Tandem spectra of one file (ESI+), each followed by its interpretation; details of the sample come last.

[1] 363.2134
m/z=275.197, y=523, ann=C16H28NaO2+ (loss of C3H4O3) / m/z=301.213, y=178, ann=C18H30NaO2+ (loss of CH2O3) / m/z=305.207, y=34, ann=C17H30NaO3+ (loss of C2H2O2) / m/z=317.208, y=39, ann=C18H30NaO3+ (loss of CH2O2) / m/z=345.202, y=285, ann=C19H30NaO4+ (loss of H2O)
m/z=363.213, y=1000, ann=C19H32NaO5+ precursor
-> Ion C19H32NaO5+, likely [M+Na]+ of C19H32O5; structure open. Observed at 8.1 min.

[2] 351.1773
m/z=121.062, y=128, ann=C6H10NaO+ / m/z=121.100, y=59, ann=C9H13+ / m/z=123.041, y=250, ann=C5H8NaO2+ / m/z=123.080, y=125 / m/z=137.095, y=62, ann=C9H13O+
m/z=139.074, y=55, ann=C8H11O2+ / m/z=165.089, y=57 / m/z=177.088, y=183, ann=C9H14NaO2+ (loss of C8H14O4) / m/z=179.067, y=68, ann=C8H12NaO3+ (loss of C9H16O3) / m/z=193.083, y=104, ann=C9H14NaO3+ (loss of C8H14O3)
m/z=221.114, y=62, ann=C11H18NaO3+ (loss of C6H10O3) / m/z=237.108, y=72, ann=C11H18NaO4+ (loss of C6H10O2) / m/z=237.144, y=57, ann=C12H22NaO3+ (loss of C5H6O3) / m/z=247.167, y=115 / m/z=263.198, y=80
m/z=279.155, y=59, ann=C14H24NaO4+ (loss of C3H4O2) / m/z=291.156, y=146, ann=C15H24NaO4+ (loss of C2H4O2) / m/z=291.193, y=61 / m/z=293.134, y=61, ann=C14H22NaO5+ (loss of C3H6O) / m/z=293.170, y=108, ann=C15H26NaO4+ (loss of C2H2O2)
m/z=333.203, y=112 / m/z=351.176, y=1000, ann=C17H28NaO6+ precursor
-> Tentative composition C17H28NaO6+. A better scan would help confirm this. Observed at 8.2 min.

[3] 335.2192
m/z=107.085, y=14, ann=C8H11+ / m/z=109.101, y=17, ann=C8H13+ / m/z=119.085, y=13, ann=C9H11+ / m/z=121.101, y=16, ann=C9H13+ / m/z=123.042, y=11
m/z=123.080, y=35 / m/z=123.117, y=15, ann=C9H15+ / m/z=137.096, y=12, ann=C9H13O+ (loss of C11H18O3) / m/z=139.075, y=13, ann=C8H11O2+ (loss of C12H20O2) / m/z=149.133, y=11, ann=C11H17+ (loss of C9H14O4)
m/z=163.112, y=14, ann=C11H15O+ (loss of C9H16O3) / m/z=165.089, y=15 / m/z=179.068, y=22 / m/z=231.171, y=47 / m/z=247.167, y=46, ann=C16H23O2+ (loss of C4H8O2)
m/z=275.161, y=148, ann=C17H23O3+ (loss of C3H8O) / m/z=277.142, y=22, ann=C16H21O4+ (loss of C4H10) / m/z=277.177, y=30, ann=C17H25O3+ (loss of C3H6O) / m/z=291.193, y=12, ann=C18H27O3+ (loss of C2H4O) / m/z=317.173, y=22
m/z=317.210, y=33, ann=C20H29O3+ (loss of H2O) / m/z=335.220, y=1000, ann=C20H31O4+ precursor
-> Tentative composition C20H31O4+. Observed at 8.2 min.

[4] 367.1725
m/z=109.101, y=106, ann=C8H13+ / m/z=121.062, y=217, ann=C6H10NaO+ / m/z=123.041, y=956, ann=C5H8NaO2+ / m/z=123.080, y=120 / m/z=137.057, y=491, ann=C6H10NaO2+
m/z=137.095, y=110, ann=C9H13O+ / m/z=165.051, y=93, ann=C7H10NaO3+ / m/z=179.068, y=113, ann=C8H12NaO3+ (loss of C9H16O4) / m/z=179.106, y=79, ann=C11H15O2+ (loss of C6H13NaO5) / m/z=193.085, y=78, ann=C11H13O3+ (loss of C6H15NaO4)
m/z=195.099, y=93, ann=C9H16NaO3+ (loss of C8H12O4) / m/z=196.070, y=162 / m/z=221.115, y=79, ann=C11H18NaO3+ (loss of C6H10O4) / m/z=237.109, y=1000 / m/z=279.156, y=95
m/z=303.230, y=134 / m/z=307.186, y=102 / m/z=309.167, y=94 / m/z=313.215, y=182 / m/z=331.227, y=104
m/z=349.234, y=76 / m/z=367.172, y=348, ann=C17H28NaO7+ precursor
-> Ion C17H28NaO7+, likely [M+Na]+ of C17H28O7; structure open. A better scan would help confirm this. Observed at 8.2 min.

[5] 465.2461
m/z=123.041, y=887, ann=C5H8NaO2+ / m/z=137.057, y=274, ann=C6H10NaO2+ / m/z=177.088, y=388, ann=C9H14NaO2+ / m/z=179.068, y=346, ann=C8H12NaO3+ / m/z=181.083, y=414, ann=C8H14NaO3+
m/z=193.083, y=505, ann=C9H14NaO3+ / m/z=209.078, y=347, ann=C9H14NaO4+ / m/z=221.115, y=473 / m/z=223.094, y=271 / m/z=235.130, y=547
m/z=237.109, y=637 / m/z=251.125, y=521 / m/z=277.140, y=447, ann=C14H22NaO4+ (loss of C9H16O4) / m/z=277.213, y=396, ann=C16H30NaO2+ (loss of C7H8O6) / m/z=291.157, y=243
m/z=293.137, y=517, ann=C16H21O5+ (loss of C7H17NaO3) / m/z=293.169, y=483, ann=C15H26NaO4+ (loss of C8H12O4) / m/z=295.151, y=284 / m/z=335.182, y=340 / m/z=351.178, y=325
m/z=351.213, y=689 / m/z=405.224, y=1000, ann=C21H34NaO6+ (loss of C2H4O2)
-> Tentative composition C23H38NaO8+. A better scan would help confirm this. Observed at 8.2 min.

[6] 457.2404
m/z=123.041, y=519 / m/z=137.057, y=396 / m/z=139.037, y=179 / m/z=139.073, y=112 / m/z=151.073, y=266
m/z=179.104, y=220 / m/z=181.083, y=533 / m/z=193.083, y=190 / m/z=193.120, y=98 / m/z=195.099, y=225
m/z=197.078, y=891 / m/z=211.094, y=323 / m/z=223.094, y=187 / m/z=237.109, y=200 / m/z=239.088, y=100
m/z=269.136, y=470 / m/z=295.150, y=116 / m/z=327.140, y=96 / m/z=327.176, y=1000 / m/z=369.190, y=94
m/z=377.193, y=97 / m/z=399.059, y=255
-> Tentative formulas, best first: C21H38NaO9+ (score 0.13, explains 95%). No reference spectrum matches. Observed at 8.2 min.

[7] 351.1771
m/z=97.065, y=65, ann=C6H9O+ / m/z=121.101, y=66, ann=C9H13+ / m/z=123.041, y=186, ann=C5H8NaO2+ / m/z=123.080, y=159 / m/z=137.096, y=86, ann=C9H13O+
m/z=139.075, y=98, ann=C8H11O2+ / m/z=151.112, y=57, ann=C10H15O+ / m/z=165.090, y=63, ann=C10H13O2+ (loss of C7H15NaO4) / m/z=177.088, y=145, ann=C9H14NaO2+ (loss of C8H14O4) / m/z=179.107, y=65, ann=C11H15O2+ (loss of C6H13NaO4)
m/z=191.106, y=58, ann=C12H15O2+ (loss of C5H13NaO4) / m/z=193.122, y=57, ann=C12H17O2+ (loss of C5H11NaO4) / m/z=237.109, y=102 / m/z=263.163, y=62 / m/z=263.199, y=58
m/z=291.157, y=124, ann=C15H24NaO4+ (loss of C2H4O2) / m/z=291.195, y=82 / m/z=293.137, y=78 / m/z=293.172, y=107 / m/z=333.204, y=115
m/z=333.241, y=58 / m/z=351.178, y=1000, ann=C17H28NaO6+ precursor
-> Tentative composition C17H28NaO6+. Observed at 8.3 min.

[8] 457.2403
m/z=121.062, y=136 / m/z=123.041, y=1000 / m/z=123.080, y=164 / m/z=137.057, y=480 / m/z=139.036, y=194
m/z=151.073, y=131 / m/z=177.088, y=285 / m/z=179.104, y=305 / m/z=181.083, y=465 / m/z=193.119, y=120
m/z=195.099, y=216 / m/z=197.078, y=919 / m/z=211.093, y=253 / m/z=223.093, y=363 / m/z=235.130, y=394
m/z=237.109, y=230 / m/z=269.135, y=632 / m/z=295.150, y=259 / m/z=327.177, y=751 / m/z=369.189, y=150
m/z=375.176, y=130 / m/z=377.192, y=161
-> Tentative formulas, best first: C21H38NaO9+ (score 0.15, explains 100%). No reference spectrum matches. Observed at 8.3 min.

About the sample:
MS platform: LTQ Orbitrap Elite
This injection: material: sea spray aerosol on filter; run type: standard
Project: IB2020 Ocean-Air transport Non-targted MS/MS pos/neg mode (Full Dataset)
